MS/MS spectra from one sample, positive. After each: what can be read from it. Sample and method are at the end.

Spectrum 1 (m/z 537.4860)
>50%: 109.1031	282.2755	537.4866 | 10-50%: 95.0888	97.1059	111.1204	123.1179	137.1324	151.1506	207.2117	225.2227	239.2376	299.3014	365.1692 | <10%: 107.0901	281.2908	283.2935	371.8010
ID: Ion formula probably C34H65O4+. Much of the strong signal is not assigned to this ion. Elutes at 513 s.

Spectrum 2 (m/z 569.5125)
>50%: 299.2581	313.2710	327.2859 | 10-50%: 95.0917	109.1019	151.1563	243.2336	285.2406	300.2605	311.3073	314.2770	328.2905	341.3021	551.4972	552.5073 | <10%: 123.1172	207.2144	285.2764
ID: The ion is C35H69O5+. This scan alone may not settle the call. Elutes at 559 s.

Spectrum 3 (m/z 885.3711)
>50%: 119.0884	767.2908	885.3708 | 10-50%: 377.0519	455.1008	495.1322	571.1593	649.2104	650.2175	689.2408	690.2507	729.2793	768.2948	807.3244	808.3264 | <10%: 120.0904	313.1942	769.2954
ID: Ion formula probably C53H59O8P2+. Elutes at 499 s.
Peaks:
729.2793: C41H47O8P2+ (C12H12 lost)
807.3244: C47H53O8P2+ (C6H6 lost)
885.3708: precursor

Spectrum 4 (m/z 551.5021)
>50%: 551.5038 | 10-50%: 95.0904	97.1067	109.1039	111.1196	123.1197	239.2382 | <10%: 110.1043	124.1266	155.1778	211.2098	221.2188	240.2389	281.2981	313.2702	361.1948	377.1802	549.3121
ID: Ion formula probably C35H67O4+. Elutes at 528 s.

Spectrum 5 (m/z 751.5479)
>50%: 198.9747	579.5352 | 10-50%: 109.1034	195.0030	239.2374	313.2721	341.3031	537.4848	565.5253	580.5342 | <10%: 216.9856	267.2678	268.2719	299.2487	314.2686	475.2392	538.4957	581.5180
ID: Likely formula C40H79O10P ([M+H]+, ion C40H80O10P+). Class: Glycerophospholipids. Elutes at 512 s.
Peaks:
239.2374: C16H31O+
267.2678: C18H35O+
313.2721: C19H37O3+
341.3031: C21H41O3+
565.5253: C36H69O4+ (C4H11O6P lost)
579.5352: C37H71O4+ (C3H9O6P lost)
581.5180: C36H69O5+ (C4H11O5P lost)

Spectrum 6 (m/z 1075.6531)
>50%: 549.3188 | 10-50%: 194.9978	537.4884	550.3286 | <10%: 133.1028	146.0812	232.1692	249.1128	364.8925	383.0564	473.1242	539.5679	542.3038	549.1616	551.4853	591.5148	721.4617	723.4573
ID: Ion formula probably C64H92NaO12+. This ion alone may not settle the call. Much of the strong signal is not assigned to this ion. Elutes at 491 s.

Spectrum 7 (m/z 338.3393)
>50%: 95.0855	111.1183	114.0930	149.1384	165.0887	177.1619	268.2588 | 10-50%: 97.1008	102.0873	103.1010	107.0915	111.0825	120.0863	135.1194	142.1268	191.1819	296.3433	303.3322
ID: Ion formula probably C22H44NO+. This scan alone may not settle the call. Much of the strong signal is not assigned to this ion. Elutes at 540 s.

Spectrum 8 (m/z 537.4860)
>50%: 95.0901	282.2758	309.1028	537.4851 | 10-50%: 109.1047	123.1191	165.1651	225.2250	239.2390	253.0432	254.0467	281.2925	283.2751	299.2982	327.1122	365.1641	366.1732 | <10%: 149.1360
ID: Small ions: 165.1651 C12H21+. Formula: undetermined. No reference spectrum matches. Elutes at 546 s.

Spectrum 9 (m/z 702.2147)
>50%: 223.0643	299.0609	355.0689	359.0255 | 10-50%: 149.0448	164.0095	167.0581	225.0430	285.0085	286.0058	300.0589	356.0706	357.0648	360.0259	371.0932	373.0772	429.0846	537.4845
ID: Reads as siloxane background ion. Elutes at 519 s.

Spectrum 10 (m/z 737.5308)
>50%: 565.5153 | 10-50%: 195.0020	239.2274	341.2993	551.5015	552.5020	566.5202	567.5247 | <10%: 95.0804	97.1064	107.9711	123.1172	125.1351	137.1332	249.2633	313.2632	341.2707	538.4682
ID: Likely formula C39H77O10P ([M+H]+, ion C39H78O10P+). Class: Glycerophospholipids. Elutes at 531 s.
Peaks:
123.1172: C9H15+
137.1332: C10H17+
341.2707: C20H37O4+

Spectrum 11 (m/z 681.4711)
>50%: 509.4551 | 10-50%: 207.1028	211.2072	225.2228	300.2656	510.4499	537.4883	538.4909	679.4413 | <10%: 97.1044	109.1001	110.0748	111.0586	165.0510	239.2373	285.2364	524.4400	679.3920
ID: Likely formula C35H69O10P ([M+H]+, ion C35H70O10P+). Class: Glycerophospholipids. Elutes at 570 s.
Peaks:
109.1001: C8H13+
207.1028: C12H15O3+
211.2072: C14H27O+
225.2228: C15H29O+
239.2373: C16H31O+
509.4551: C32H61O4+ (C3H9O6P lost)
537.4883: C34H65O4+ (CH5O6P lost)

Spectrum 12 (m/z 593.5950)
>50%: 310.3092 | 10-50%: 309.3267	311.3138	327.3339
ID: Likely CCCCCCCCCCCCCCCCCC(=O)NCCNC(=O)CCCCCCCCCCCCCCCCC or a close isomer (C38H76N2O2, [M+H]+). Class: Fatty Acyls. Elutes at 577 s.
Peaks:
309.3267: C20H41N2+
310.3092: C20H40NO+
Ranked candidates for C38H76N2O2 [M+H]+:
CCCCCCCCCCCCCCCCCC(=O)NCCNC(=O)CCCCCCCCCCCCCCCCC: 75%
other: 25%

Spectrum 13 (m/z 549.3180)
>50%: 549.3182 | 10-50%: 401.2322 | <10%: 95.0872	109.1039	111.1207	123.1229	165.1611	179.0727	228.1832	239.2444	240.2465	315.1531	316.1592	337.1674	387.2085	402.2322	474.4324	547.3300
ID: Ion formula probably C32H46NaO6+. This ion alone may not settle the call. Elutes at 493 s.
Peaks:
95.0872: C7H11+
337.1674: C18H25O6+
549.3182: precursor

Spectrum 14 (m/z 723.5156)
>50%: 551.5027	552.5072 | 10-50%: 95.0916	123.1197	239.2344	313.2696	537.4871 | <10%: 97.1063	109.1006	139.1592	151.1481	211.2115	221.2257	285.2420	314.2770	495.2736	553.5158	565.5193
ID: Ion formula probably C38H76O10P+. Elutes at 563 s.
Peaks:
109.1006: C8H13+
151.1481: C11H19+
221.2257: C16H29+
285.2420: C17H33O3+
495.2736: C23H44O9P+
537.4871: C34H65O4+ (C4H11O6P lost)
551.5027: C35H67O4+ (C3H9O6P lost)
565.5193: C36H69O4+ (C2H7O6P lost)

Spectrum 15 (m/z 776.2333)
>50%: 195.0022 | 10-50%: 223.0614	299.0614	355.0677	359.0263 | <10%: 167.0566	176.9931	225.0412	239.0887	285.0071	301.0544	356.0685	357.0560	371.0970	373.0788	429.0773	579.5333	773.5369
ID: Reads as siloxane background ion. This scan alone may not settle the call. Elutes at 543 s.

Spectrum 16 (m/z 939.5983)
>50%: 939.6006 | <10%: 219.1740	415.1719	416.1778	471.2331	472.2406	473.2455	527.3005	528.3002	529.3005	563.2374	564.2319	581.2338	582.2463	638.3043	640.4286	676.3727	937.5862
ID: [M+Na]+ of C56H84O10; best candidate, uncertain: CC(C)(C)c1cc(CCC(=O)OCC(CO)(COC(=O)CCc2cc(C(C)(C)C)c(O)c(C(C)(C)C)c2)COC(=O)CCc2cc(C(C)(C)C)c(O)c(C(C)(C)C)c2)cc(C(C)(C)C)c1O. This ion alone may not settle the call. Elutes at 523 s.
Peaks:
581.2338: C30H38NaO10+
939.6006: precursor

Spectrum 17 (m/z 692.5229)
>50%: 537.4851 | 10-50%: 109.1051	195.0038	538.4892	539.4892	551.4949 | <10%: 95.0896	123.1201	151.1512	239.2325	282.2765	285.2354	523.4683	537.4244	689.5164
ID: Ion formula probably C37H75NO8P+. Elutes at 511 s.

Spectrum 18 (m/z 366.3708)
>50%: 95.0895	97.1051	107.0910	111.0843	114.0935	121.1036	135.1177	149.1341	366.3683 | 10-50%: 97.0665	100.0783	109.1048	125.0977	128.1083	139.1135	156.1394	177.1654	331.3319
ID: Small ions: 149.1341 C11H17+, 139.1135 C9H15O+, 135.1177 C10H15+, 128.1083 C7H14NO+, 125.0977 C8H13O+, 97.0665 C6H9O+. Formula: undetermined. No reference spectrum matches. Elutes at 535 s.

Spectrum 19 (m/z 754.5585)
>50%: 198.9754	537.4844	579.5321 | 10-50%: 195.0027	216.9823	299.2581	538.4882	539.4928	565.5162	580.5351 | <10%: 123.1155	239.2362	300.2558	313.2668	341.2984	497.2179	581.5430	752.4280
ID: Ion formula probably C39H81NO10P+. This scan alone may not settle the call. Elutes at 566 s.
Peaks:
239.2362: C16H31O+
299.2581: C18H35O3+
300.2558: C17H34NO3+
537.4844: C34H65O4+

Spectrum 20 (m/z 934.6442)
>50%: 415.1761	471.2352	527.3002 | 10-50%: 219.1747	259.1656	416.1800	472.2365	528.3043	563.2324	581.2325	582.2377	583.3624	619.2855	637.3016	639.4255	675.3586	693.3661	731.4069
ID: Ion formula probably C56H88NO10+. This scan alone may not settle the call. Elutes at 524 s.
Peaks:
219.1747: C15H23O+
415.1761: C23H27O7+
527.3002: C31H43O7+
583.3624: C35H51O7+
637.3016: C36H45O10+
639.4255: C39H59O7+
693.3661: C40H53O10+

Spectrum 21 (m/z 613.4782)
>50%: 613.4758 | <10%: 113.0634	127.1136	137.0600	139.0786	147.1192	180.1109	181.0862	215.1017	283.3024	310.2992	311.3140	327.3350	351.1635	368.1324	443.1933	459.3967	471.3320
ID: Ion formula probably C37H66NaO5+. This ion alone may not settle the call. Elutes at 575 s.

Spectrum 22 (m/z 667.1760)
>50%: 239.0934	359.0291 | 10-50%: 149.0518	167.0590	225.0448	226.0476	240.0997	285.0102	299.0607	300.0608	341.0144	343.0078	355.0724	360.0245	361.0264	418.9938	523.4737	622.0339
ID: Reads as siloxane background ion. This scan alone may not settle the call. Elutes at 519 s.

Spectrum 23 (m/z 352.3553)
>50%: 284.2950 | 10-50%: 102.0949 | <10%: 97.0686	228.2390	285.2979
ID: The ion is C23H46NO+. This scan alone may not settle the call. Elutes at 522 s.
Peaks:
284.2950: C18H38NO+ (C5H8 lost)

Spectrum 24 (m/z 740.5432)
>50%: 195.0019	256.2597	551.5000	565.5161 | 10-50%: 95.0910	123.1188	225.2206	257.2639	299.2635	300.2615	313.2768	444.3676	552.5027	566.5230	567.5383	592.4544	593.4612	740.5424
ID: Ion formula probably C38H79NO10P+. Class: Glycerophospholipids. Elutes at 511 s.
Peaks:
225.2206: C15H29O+
444.3676: C25H50NO5+
567.5383: C36H71O4+ (C2H8NO6P lost)
740.5424: precursor

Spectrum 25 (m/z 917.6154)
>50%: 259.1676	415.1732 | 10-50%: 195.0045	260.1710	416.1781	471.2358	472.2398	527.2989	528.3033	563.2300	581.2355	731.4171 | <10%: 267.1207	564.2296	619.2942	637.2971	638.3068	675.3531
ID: Likely CC(C)(C)c1cc(CCC(=O)OCC(CO)(COC(=O)CCc2cc(C(C)(C)C)c(O)c(C(C)(C)C)c2)COC(=O)CCc2cc(C(C)(C)C)c(O)c(C(C)(C)C)c2)cc(C(C)(C)C)c1O (C56H84O10, [M+H]+). Elutes at 525 s.
Peaks:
259.1676: C17H23O2+
527.2989: C31H43O7+
563.2300: C32H35O9+
581.2355: C32H37O10+
619.2942: C36H43O9+
637.2971: C36H45O10+
675.3531: C40H51O9+
731.4171: C44H59O9+ (C12H26O lost)
Ranked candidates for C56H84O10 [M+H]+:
CC(C)(C)c1cc(CCC(=O)OCC(CO)(COC(=O)CCc2cc(C(C)(C)C)c(O)c(C(C)(C)C)c2)COC(=O)CCc2cc(C(C)(C)C)c(O)c(C(C)(C)C)c2)cc(C(C)(C)C)c1O: 72%
other: 28%

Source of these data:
Source: Bacillus subtilis
MS platform: maXis
Sample metadata: genotype: morphotype S; strain: EA-CB0015
Title: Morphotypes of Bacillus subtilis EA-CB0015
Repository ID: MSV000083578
